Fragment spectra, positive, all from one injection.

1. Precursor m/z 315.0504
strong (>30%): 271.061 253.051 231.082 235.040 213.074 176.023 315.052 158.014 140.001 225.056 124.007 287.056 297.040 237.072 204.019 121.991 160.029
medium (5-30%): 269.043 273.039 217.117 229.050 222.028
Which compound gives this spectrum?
Ion formula probably C16H11O7+. This scan alone may not settle the call. Much of the strong signal is not assigned to this ion. Observed at 0.4 min.

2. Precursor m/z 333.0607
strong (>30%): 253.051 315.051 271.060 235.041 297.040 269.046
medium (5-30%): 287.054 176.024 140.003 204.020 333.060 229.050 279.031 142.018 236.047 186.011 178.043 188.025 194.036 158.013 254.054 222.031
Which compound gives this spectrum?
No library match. Candidate ion formulas, none certain: C14H15ClN2NaO4+ (92% of fragment height). Mass differences fit H2O to 315.051, 2 H2O to 297.040, CH2O2 + H2O to 269.046, C5H7NO3 to 204.020. Observed at 0.5 min.

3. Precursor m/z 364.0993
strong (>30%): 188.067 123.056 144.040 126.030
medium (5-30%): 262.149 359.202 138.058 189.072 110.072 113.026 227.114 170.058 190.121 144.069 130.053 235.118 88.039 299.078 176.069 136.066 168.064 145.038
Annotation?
Ion formula probably C12H18N3O10+. Observed at 0.5 min.
Annotated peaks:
  88.039 C3H6NO2+
  110.072 C5H8N3+
  123.056 C6H7N2O+
  126.030 C4H4N3O2+
  144.040 C4H6N3O3+
  170.058 C8H10O4+•
  188.067 C6H10N3O4+
Ranked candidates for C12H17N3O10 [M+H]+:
  40% O=C(O)C1OC(OCCn2c([N+](=O)[O-])cnc2CO)C(O)C(O)C1O
  3% O=C(O)C1OC(OCc2ncc([N+](=O)[O-])n2CCO)C(O)C(O)C1O (in silico)
  57% not listed

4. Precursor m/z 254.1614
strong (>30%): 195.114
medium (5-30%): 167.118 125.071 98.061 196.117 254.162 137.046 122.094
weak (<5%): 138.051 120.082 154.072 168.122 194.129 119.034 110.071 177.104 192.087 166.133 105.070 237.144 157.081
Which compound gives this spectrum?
[M+H]+ of C11H19N5O2; a weak lead is Verpacamide A, NC(N)=NCCCC1NC(=O)C2CCCN2C1=O or something close to it. Likely class: Carboxylic acids and derivatives. Observed at 0.6 min.
Annotated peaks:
  98.061 C5H8NO+
  125.071 C6H9N2O+
  137.046 C5H5N4O+
  154.072 C5H8N5O+
  167.118 C9H15N2O+
  195.114 C10H15N2O2+
  254.162 precursor
Ranked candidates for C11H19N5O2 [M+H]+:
  65% Verpacamide A, NC(N)=NCCCC1NC(=O)C2CCCN2C1=O
  35% not listed

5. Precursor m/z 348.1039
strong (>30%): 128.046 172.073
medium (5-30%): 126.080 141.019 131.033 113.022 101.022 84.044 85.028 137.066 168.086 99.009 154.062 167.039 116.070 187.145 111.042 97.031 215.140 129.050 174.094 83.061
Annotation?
Likely Cc1ncc([N+](=O)[O-])n1CCOC1OC(C(=O)O)C(O)C(O)C1O or a close isomer (C12H17N3O9, [M+H]+). Likely class: Organooxygen compounds. Observed at 0.6 min.
Annotated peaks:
  83.061 C4H7N2+
  84.044 C4H6NO+
  85.028 C4H5O2+
  99.009 C4H3O3+
  116.070 C5H10NO2+
  128.046 C4H6N3O2+
  141.019 C6H5O4+
  154.062 C6H8N3O2+
  168.086 C5H14NO5+
  172.073 C6H10N3O3+
Ranked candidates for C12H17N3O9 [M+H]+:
  75% Cc1ncc([N+](=O)[O-])n1CCOC1OC(C(=O)O)C(O)C(O)C1O
  25% not listed

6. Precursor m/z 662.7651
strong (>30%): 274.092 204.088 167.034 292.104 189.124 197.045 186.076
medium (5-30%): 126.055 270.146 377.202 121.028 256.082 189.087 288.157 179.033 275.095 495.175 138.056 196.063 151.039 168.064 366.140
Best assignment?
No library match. No confident formula. Small ions: 138.056 C7H8NO2+. Observed at 0.6 min.

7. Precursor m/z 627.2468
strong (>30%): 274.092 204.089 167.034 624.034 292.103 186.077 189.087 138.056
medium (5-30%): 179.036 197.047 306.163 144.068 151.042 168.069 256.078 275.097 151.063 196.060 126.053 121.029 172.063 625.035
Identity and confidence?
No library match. No confident formula. Small ions: 138.056 C7H8NO2+. Observed at 0.7 min.

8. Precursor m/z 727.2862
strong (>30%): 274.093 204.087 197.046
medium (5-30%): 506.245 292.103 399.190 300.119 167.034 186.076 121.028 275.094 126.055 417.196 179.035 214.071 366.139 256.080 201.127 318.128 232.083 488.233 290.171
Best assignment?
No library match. Candidate ion formulas, none certain: C28H47N4O18+ (100% of fragment height). Observed at 0.7 min.

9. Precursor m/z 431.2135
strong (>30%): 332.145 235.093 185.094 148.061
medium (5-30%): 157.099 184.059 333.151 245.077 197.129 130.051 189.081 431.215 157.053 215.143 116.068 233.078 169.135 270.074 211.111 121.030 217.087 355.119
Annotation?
Ion formula probably C18H31N4O8+. Observed at 0.8 min.
Annotated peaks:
  121.030 C7H5O2+
  130.051 C5H8NO3+
  148.061 C5H10NO4+
  157.053 C10H7NO+•
  185.094 C8H13N2O3+
  197.129 C10H17N2O2+
  211.111 C13H13N3+•
  215.143 C15H19O+
  217.087 C13H13O3+
  233.078 C8H13N2O6+
  235.093 C8H15N2O6+
  245.077 C9H13N2O6+
  270.074 C10H12N3O6+
  332.145 C13H22N3O7+
  431.215 precursor

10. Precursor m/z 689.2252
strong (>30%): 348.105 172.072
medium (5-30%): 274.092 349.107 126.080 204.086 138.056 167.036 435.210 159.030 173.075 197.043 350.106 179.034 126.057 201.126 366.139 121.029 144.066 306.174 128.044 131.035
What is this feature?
Ion C25H41N2O20+, likely [M+H]+ of C25H40N2O20; structure open. This scan alone may not settle the call. Observed at 0.8 min.
Annotated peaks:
  121.029 C7H5O2+
  131.035 C5H7O4+
  138.056 C7H8NO2+
  144.066 C6H10NO3+
  159.030 C6H7O5+
  179.034 C9H7O4+
  274.092 C11H16NO7+
  366.139 C14H24NO10+
  435.210 C16H35O13+

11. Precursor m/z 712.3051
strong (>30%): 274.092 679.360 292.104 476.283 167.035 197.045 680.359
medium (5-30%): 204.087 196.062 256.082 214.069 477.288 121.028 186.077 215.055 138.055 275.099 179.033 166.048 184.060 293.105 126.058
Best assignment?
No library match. No confident formula. Observed at 0.8 min.

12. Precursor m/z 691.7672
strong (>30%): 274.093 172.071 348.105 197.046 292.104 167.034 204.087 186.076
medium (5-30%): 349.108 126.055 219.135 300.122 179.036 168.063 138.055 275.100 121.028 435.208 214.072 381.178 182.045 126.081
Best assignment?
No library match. No confident formula. Small ions: 172.071 C6H10N3O3+. Observed at 0.8 min.

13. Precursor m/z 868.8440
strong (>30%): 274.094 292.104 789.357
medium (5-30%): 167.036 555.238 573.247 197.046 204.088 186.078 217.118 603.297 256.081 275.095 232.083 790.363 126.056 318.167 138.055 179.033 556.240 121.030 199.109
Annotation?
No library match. No confident formula. Small ions: 126.056 C6H8NO2+. Observed at 0.9 min.

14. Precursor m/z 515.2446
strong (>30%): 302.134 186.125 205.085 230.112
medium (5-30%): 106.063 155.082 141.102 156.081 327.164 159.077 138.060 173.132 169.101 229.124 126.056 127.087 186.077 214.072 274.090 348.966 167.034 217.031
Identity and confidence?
Ion C21H35N6O9+, likely [M+H]+ of C21H34N6O9; structure open. This scan alone may not settle the call. Observed at 1.0 min.
Annotated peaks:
  126.056 C6H8NO2+
  127.087 C6H11N2O+
  141.102 C7H13N2O+
  155.082 C7H11N2O2+
  156.081 C11H10N+
  159.077 C6H11N2O3+
  167.034 C8H7O4+
  186.077 C8H12NO4+
  186.125 C8H16N3O2+
  205.085 C8H9N6O+
  229.124 C15H17O2+
  230.112 C7H14N6O3+•
  274.090 C6H16N3O9+
Ranked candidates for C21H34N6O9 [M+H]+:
  19% CC(C)C(NC(=O)C(N)CC(N)=O)C(=O)N1CCCC1C(=O)NCC(=O)NC(CCC(=O)O)C(=O)O (in silico)
  81% not listed

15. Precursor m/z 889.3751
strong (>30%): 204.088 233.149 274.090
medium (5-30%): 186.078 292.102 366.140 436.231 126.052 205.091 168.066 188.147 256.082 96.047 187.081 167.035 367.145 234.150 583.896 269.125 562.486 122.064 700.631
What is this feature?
Ion formula probably C35H61N4O22+. Observed at 1.1 min.
Annotated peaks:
  168.066 C8H10NO3+
  186.078 C11H10N2O+•
  204.088 C8H14NO5+
  233.149 C10H21N2O4+
  256.082 C11H14NO6+
  292.102 C11H18NO8+
  366.140 C14H24NO10+
  436.231 C18H34N3O9+

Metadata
Sample origin: Mus musculus
MS platform: impact
Study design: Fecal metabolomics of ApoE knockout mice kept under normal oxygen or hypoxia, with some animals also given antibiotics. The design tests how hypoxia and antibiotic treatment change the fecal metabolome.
Genotype: ApoE knockout
Material: feces
Project: ApoE-Knockout Mice Hypoxia Antibiotics
